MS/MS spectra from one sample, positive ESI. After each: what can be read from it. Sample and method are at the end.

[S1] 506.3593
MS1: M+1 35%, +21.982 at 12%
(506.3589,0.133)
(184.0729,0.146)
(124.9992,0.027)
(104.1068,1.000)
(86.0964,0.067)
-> Likely the lipid LPC O-18:2 (C26H52NO6P, [M+H]+). Confidence 0.78. Retention time: 6.0 min. Energy setting: 27.5.
Peak formulas, by exact mass: 86.0964 = C5H12N+ | 104.1068 = C5H14NO+ | 506.3589 = C26H53NO6P+ (precursor)

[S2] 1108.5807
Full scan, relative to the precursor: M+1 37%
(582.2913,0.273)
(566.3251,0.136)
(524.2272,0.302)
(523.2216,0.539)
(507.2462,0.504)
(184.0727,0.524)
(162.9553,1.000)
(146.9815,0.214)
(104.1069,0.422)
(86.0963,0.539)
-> Fragments with one fitting formula: 104.1069 C5H14NO+, 86.0963 C5H12N+. Formula: undetermined. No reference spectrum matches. Retention time: 5.2 min. Energy setting: 27.5.

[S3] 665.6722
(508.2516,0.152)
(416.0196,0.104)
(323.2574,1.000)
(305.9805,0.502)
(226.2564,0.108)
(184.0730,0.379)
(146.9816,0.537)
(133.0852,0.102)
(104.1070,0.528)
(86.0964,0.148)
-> Fragments with one fitting formula: 104.1070 C5H14NO+, 86.0964 C5H12N+. Formula: undetermined. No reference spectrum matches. Retention time: 5.3 min. Energy setting: 27.5.

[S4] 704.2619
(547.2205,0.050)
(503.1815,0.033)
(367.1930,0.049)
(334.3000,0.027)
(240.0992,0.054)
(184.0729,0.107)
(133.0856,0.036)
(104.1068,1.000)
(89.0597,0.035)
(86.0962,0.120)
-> Fragments with one fitting formula: 104.1068 C5H14NO+, 86.0962 C5H12N+. Formula: undetermined. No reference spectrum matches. Retention time: 5.1 min. Energy setting: 27.5.

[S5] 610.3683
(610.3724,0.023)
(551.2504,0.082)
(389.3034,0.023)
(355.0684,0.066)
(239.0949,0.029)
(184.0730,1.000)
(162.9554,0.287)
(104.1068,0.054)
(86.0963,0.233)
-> Likely formula C29H56NO10P ([M+H]+, ion C29H57NO10P+). Class: Glycerophospholipids. Confidence 0.86. The spectrum may be mixed. Retention time: 6.0 min. Energy setting: 27.5.
Peak formulas, by exact mass: 86.0963 = C5H12N+ | 104.1068 = C5H14NO+ | 610.3724 = C29H57NO10P+ (precursor)

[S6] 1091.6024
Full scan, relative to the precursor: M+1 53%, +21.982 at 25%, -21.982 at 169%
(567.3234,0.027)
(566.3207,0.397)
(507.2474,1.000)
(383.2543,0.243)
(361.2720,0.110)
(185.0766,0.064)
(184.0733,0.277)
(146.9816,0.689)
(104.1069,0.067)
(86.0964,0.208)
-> Fragments with one fitting formula: 104.1069 C5H14NO+, 86.0964 C5H12N+. Formula: undetermined. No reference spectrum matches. Retention time: 5.2 min. Energy setting: 27.5.

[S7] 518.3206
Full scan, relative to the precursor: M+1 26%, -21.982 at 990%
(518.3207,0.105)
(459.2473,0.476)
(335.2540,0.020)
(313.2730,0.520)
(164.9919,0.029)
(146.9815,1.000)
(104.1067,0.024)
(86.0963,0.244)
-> Likely the lipid LPC 16:0 (C24H50NO7P, [M+Na]+). Confidence 0.71. Retention time: 5.9 min. Energy setting: 27.5.
Peak formulas, by exact mass: 86.0963 = C5H12N+ | 146.9815 = C2H5NaO4P+ | 313.2730 = C19H37O3+ | 459.2473 = C21H41NaO7P+ | 518.3207 = C24H50NNaO7P+ (precursor)

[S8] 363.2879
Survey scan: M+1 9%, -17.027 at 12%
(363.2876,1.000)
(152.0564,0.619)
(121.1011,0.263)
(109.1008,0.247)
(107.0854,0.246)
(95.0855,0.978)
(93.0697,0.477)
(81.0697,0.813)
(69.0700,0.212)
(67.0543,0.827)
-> Likely formula C23H40O4 ([M+H-H2O]+, ion C23H39O3+). Confidence 0.72. Retention time: 5.0 min. Energy setting: 27.5.
Peak formulas, by exact mass: 67.0543 = C5H7+ | 69.0700 = C5H9+ | 81.0697 = C6H9+ | 93.0697 = C7H9+ | 95.0855 = C7H11+ | 107.0854 = C8H11+ | 109.1008 = C8H13+ | 121.1011 = C9H13+ | 363.2876 = C23H39O3+ (precursor)

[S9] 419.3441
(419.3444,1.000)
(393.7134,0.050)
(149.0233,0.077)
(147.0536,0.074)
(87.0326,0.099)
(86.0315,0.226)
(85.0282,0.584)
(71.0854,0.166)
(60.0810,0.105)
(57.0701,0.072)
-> Fragments with one fitting formula: 85.0282 C4H5O2+, 71.0854 C5H11+, 60.0810 C3H10N+, 57.0701 C4H9+. Formula: undetermined. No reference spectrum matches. Retention time: 5.0 min. Energy setting: 27.5.

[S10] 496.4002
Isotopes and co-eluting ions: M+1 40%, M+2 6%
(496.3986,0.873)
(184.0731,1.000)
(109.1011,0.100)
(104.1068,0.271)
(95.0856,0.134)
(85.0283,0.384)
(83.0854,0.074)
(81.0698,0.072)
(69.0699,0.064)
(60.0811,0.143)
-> Fragments with one fitting formula: 109.1011 C8H13+, 104.1068 C5H14NO+, 95.0856 C7H11+, 85.0283 C4H5O2+, 83.0854 C6H11+, 81.0698 C6H9+, 69.0699 C5H9+, 60.0811 C3H10N+. Formula: undetermined. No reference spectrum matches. Retention time: 5.8 min. Energy setting: 27.5.

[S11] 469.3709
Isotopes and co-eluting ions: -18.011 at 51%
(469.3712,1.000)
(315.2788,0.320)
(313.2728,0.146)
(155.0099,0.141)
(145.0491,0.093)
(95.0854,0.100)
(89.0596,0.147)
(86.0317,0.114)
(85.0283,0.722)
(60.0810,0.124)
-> A weak lead: CAR 20:2;O, C27H49NO5, [M+H]+. What was isolated is the M+1 isotope of that ion. Confidence 0.63. Retention time: 5.8 min. Energy setting: 27.5.

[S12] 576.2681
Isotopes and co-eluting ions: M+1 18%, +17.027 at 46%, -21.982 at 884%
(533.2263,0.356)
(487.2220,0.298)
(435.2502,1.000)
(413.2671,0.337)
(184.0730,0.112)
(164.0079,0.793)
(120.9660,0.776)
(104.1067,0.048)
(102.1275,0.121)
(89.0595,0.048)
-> Losses from the precursor: C2H8NO4P to 435.2502. Fragments with one fitting formula: 102.1275 C6H16N+. Formula: undetermined. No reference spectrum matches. Retention time: 5.5 min. Energy setting: 27.5.

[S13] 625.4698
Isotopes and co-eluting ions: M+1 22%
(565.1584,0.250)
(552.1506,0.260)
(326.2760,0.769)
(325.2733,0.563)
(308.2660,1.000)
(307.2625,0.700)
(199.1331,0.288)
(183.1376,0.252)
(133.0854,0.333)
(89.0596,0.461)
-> Likely formula C32H62O10 ([M+NH4]+, ion C32H66NO10+). What was isolated is the M+1 isotope of that ion. Confidence 0.92. Retention time: 6.0 min. Energy setting: 27.5.

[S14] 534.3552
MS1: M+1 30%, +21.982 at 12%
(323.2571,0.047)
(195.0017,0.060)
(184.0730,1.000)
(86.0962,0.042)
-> A weak lead: LPC 19:2, C27H52NO7P, [M+H]+. Confidence 0.82. Retention time: 5.9 min. Energy setting: 27.5.
Peak formulas, by exact mass: 86.0962 = C5H12N+ | 323.2571 = C20H35O3+

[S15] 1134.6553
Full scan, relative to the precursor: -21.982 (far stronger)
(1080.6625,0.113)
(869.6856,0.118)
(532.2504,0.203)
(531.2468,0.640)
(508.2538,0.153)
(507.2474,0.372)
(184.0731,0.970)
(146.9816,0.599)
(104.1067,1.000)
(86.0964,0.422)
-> Fragments with one fitting formula: 104.1067 C5H14NO+, 86.0964 C5H12N+. Formula: undetermined. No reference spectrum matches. Retention time: 5.3 min. Energy setting: 27.5.

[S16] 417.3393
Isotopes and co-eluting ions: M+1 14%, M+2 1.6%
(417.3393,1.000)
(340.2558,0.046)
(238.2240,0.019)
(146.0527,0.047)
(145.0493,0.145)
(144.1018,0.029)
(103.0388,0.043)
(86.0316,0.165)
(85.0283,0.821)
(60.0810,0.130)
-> A weak lead: CAR 16:0;O, C23H45NO5, [M+H]+. What was isolated is the M+1 isotope of that ion. Confidence 0.56. Retention time: 4.9 min. Energy setting: 27.5.

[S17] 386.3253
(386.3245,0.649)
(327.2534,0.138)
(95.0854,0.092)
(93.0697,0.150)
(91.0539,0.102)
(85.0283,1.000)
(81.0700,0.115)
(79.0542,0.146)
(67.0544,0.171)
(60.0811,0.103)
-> Tentative formulas, best first: C22H44NO4+ (score 0.90, explains 88%). If C22H44NO4+: main product ions: 327.2534 C19H35O4+, 95.0854 C7H11+, 93.0697 C7H9+, 91.0539 C7H7+, 85.0283 C4H5O2+, 81.0700 C6H9+, 79.0542 C6H7+, 67.0544 C5H7+, 60.0811 C3H10N+. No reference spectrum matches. The spectrum may be mixed. Retention time: 5.2 min. Energy setting: 27.5.

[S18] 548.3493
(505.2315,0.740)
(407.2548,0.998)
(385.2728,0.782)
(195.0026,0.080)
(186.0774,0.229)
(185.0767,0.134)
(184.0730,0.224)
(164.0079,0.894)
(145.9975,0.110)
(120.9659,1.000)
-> Formula: undetermined. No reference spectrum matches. The spectrum may be mixed. Retention time: 5.2 min. Energy setting: 27.5.

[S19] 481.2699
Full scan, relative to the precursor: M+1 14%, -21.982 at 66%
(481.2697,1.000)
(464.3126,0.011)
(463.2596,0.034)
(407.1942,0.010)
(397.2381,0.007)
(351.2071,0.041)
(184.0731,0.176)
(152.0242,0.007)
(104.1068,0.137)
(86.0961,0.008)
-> Losses from the precursor: H2O to 463.2596. Fragments with one fitting formula: 104.1068 C5H14NO+. Formula: undetermined. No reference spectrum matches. Retention time: 5.7 min. Energy setting: 27.5.

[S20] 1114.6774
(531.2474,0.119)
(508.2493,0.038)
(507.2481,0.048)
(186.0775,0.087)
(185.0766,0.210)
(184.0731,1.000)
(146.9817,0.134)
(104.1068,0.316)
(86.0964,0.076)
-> Fragments with one fitting formula: 104.1068 C5H14NO+, 86.0964 C5H12N+. Formula: undetermined. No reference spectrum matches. Retention time: 5.2 min. Energy setting: 27.5.

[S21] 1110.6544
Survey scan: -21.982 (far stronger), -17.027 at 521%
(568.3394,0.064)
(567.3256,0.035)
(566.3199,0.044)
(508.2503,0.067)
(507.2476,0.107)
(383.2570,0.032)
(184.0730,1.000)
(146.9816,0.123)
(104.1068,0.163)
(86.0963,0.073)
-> Tentative composition C56H100N2NaO14P2+. What was isolated is the M+1 isotope of that ion. Confidence 0.83. Retention time: 5.2 min. Energy setting: 27.5.

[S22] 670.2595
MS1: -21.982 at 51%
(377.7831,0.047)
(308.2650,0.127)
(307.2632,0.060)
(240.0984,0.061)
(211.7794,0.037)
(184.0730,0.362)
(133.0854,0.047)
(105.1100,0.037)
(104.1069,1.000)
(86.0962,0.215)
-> Fragments with one fitting formula: 104.1069 C5H14NO+, 86.0962 C5H12N+. Formula: undetermined. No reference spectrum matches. Retention time: 5.1 min. Energy setting: 27.5.

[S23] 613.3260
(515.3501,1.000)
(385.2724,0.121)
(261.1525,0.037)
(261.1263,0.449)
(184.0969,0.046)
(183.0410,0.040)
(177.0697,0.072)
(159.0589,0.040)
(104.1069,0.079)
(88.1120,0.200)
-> Losses from the precursor: H3PO4 to 515.3501. Fragments with one fitting formula: 104.1069 C5H14NO+, 88.1120 C5H14N+. Formula: undetermined. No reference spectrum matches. Retention time: 5.3 min. Energy setting: 27.5.

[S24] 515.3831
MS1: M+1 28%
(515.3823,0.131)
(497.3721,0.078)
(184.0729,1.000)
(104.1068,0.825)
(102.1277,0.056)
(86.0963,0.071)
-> Tentative formulas, best first: C31H51N2O4+ (score 0.89, explains 96%). The first would be C31H50N2O4 as [M+H]+. If C31H51N2O4+: fragments: 497.3721 C31H49N2O3+, 104.1068 C5H14NO+, 102.1277 C6H16N+, 86.0963 C5H12N+. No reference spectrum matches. Retention time: 5.8 min. Energy setting: 27.5.

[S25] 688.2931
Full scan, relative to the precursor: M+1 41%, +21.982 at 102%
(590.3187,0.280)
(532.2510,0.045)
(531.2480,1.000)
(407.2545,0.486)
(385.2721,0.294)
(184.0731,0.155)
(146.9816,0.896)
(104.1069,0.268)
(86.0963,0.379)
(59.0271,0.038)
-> Losses from the precursor: H3PO4 to 590.3187. Fragments with one fitting formula: 104.1069 C5H14NO+, 86.0963 C5H12N+. Formula: undetermined. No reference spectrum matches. Retention time: 5.0 min. Energy setting: 27.5.

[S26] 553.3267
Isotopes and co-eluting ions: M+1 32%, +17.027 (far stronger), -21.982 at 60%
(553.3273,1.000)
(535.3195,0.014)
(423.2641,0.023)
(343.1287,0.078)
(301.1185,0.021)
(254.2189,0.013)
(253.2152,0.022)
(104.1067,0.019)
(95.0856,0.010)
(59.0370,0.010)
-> Fragments with one fitting formula: 104.1067 C5H14NO+, 95.0856 C7H11+. Formula: undetermined. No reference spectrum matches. Retention time: 5.8 min. Energy setting: 27.5.

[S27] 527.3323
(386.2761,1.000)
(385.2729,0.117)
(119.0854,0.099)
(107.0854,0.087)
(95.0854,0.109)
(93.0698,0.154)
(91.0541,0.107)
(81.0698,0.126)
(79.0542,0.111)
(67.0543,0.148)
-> Fragments with one fitting formula: 119.0854 C9H11+, 107.0854 C8H11+, 95.0854 C7H11+, 93.0698 C7H9+, 91.0541 C7H7+, 81.0698 C6H9+, 79.0542 C6H7+, 67.0543 C5H7+. Tentative formulas, best first: C27H47N2O8+ (score 0.49, explains 96%). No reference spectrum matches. The spectrum may be mixed. Retention time: 5.2 min. Energy setting: 27.5.

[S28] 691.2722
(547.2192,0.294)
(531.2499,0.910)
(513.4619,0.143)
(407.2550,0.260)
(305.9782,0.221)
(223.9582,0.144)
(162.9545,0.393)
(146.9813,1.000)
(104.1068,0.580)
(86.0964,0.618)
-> Fragments with one fitting formula: 104.1068 C5H14NO+, 86.0964 C5H12N+. Formula: undetermined. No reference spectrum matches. Retention time: 5.1 min. Energy setting: 27.5.

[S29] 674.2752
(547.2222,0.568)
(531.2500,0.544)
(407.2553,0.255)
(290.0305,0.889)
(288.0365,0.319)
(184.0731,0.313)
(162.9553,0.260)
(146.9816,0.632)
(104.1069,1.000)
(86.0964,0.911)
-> Fragments with one fitting formula: 104.1069 C5H14NO+, 86.0964 C5H12N+. Tentative formulas, best first: C25H50NNaO16P+ (score 0.29, explains 88%). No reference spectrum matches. Retention time: 5.0 min. Energy setting: 27.5.

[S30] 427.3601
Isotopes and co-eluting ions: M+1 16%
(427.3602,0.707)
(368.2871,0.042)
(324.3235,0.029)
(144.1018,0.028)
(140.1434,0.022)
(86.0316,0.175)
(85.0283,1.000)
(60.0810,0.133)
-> Ion formula C25H48NO4+; adduct and structure open. Class: Fatty Acyls. What was isolated is the M+1 isotope of that ion. Confidence 0.98. Retention time: 5.9 min. Energy setting: 27.5.

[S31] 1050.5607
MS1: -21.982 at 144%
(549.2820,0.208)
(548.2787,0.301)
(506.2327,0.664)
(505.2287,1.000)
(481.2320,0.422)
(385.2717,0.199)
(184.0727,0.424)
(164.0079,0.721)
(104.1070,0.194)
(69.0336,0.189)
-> Fragments with one fitting formula: 104.1070 C5H14NO+, 69.0336 C4H5O+. Formula: undetermined. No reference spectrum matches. Retention time: 5.5 min. Energy setting: 27.5.

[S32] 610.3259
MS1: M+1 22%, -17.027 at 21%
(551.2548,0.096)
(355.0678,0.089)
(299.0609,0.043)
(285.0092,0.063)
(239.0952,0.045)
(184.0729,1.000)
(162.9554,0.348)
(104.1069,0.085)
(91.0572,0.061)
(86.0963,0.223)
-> Likely the lipid LPC 22:4 (C30H54NO7P, [M+K]+). This ion alone may not settle the call. Confidence 0.78. Retention time: 6.0 min. Energy setting: 27.5.
Peak formulas, by exact mass: 86.0963 = C5H12N+ | 104.1069 = C5H14NO+ | 162.9554 = C2H5KO4P+ | 551.2548 = C27H45KO7P+

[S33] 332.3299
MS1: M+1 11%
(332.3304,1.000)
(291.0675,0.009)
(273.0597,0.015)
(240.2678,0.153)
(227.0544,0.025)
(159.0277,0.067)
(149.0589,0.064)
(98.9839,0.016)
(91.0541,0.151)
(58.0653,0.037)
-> Likely Benzyl-dimethyl-tetradecylammonium, CCCCCCCCCCCCCC[N+](C)(C)Cc1ccccc1 or a close isomer (C23H42N, [M]+). Class: Benzene and substituted derivatives. Confidence 0.89. Retention time: 5.1 min. Energy setting: 27.5.
Peak formulas, by exact mass: 58.0653 = C3H8N+ | 91.0541 = C7H7+ | 240.2678 = C16H34N+ | 332.3304 = C23H42N+ (precursor)
Structure candidates for C23H42N [M]+, most likely first: Benzyl-dimethyl-tetradecylammonium, CCCCCCCCCCCCCC[N+](C)(C)Cc1ccccc1: 89% | not listed: 11%

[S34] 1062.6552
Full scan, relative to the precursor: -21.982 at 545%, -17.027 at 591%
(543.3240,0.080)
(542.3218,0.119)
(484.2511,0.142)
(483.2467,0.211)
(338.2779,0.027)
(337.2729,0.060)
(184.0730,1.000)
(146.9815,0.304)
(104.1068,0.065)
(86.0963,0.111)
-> Tentative composition C52H100N2NaO14P2+. What was isolated is the M+1 isotope of that ion. Confidence 0.89. Retention time: 5.3 min. Energy setting: 27.5.

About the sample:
Mass spectrometer: Thermo Q Exactive Orbitrap
Run type: pooled QC
Method: positive mode
Sample metadata: material: Heart; chromatography: Reversed phase; Imtakt Cadenza CD-C18 (150 x 2.1mm, 3um); sample source: Heart; genotype: WT
Data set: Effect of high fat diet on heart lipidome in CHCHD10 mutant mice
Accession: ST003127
